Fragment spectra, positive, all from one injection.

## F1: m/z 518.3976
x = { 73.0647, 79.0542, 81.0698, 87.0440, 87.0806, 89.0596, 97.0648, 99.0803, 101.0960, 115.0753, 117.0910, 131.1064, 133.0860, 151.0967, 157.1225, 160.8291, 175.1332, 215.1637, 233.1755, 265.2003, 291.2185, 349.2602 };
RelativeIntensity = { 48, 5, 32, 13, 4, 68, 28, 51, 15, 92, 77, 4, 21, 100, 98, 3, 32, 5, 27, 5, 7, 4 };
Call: Fragments with one fitting formula: 157.1225 C9H17O2+, 133.0860 C6H13O3+, 117.0910 C6H13O2+, 115.0753 C6H11O2+, 101.0960 C6H13O+, 99.0803 C6H11O+, 97.0648 C6H9O+, 89.0596 C4H9O2+, 87.0440 C4H7O2+, 81.0698 C6H9+, 79.0542 C6H7+, 73.0647 C4H9O+. Commonly read as 133.0860 (polyethylene glycol unit), 89.0596 (polyethylene glycol unit), though other structures fit. No confident formula. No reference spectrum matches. Retention time: 11.9 min.

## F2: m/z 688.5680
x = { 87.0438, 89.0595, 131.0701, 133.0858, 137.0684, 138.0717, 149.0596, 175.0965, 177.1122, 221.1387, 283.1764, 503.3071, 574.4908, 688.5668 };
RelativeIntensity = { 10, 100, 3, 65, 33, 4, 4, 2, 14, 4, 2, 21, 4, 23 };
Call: Fragments with one fitting formula: 133.0858 C6H13O3+, 89.0595 C4H9O2+, 87.0438 C4H7O2+. Commonly read as 133.0858 (polyethylene glycol unit), 89.0595 (polyethylene glycol unit), though other structures fit. No confident formula. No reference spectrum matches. Retention time: 12.0 min.

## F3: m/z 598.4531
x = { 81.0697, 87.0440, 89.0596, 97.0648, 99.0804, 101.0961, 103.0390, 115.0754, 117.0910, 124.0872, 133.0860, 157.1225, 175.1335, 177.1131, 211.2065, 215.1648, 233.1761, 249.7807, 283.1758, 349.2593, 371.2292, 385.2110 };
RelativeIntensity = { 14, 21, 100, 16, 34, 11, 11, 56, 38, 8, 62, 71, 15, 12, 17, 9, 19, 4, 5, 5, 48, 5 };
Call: Tentative composition C30H64NO10+. Retention time: 12.0 min.
Ranked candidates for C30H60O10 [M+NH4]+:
  C=CCOCC(C)OCC(C)OCC(C)OCC(C)OCC(C)OCC(C)OCC(C)OCC(C)OCC(C)O (in silico) 0.12
  something else 0.88
Fragment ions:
  81.0697: C6H9+
  87.0440: C4H7O2+
  89.0596: C4H9O2+
  97.0648: C6H9O+
  99.0804: C6H11O+
  101.0961: C6H13O+
  103.0390: C4H7O3+
  115.0754: C6H11O2+
  117.0910: C6H13O2+
  133.0860: C6H13O3+
  157.1225: C9H17O2+
  175.1335: C9H19O3+
  177.1131: C8H17O4+
  211.2065: C14H27O+
  215.1648: C12H23O3+
  283.1758: C12H27O7+
  349.2593: C18H37O6+

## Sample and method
Source: Burkholderia
Acquired on: Orbitrap ID-X
Method: Orbitrap ID-X LC-MS/MS
Extract: methanol pellet extraction
Medium: M20
Project: Non-targeted LC-MS/MS of culture extract of heterologous lasso peptide production strains
Keywords: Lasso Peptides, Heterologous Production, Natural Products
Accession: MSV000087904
